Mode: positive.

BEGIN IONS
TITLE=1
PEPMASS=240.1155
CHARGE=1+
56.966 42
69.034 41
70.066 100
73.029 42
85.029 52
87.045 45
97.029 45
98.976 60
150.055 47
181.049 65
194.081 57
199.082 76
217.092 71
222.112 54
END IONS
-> Reads as metal adduct ion. A better scan would help confirm this. It comes off at 0.3 min.

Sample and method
Source given for the study: chemicals
Acquired on: Q Exactive Plus
Material: hydroxybupropion
Dose: 0.1 uM
Time: 45 min
Setting: Metal surface
Data set: Swabbing Project Massive Documents data
MassIVE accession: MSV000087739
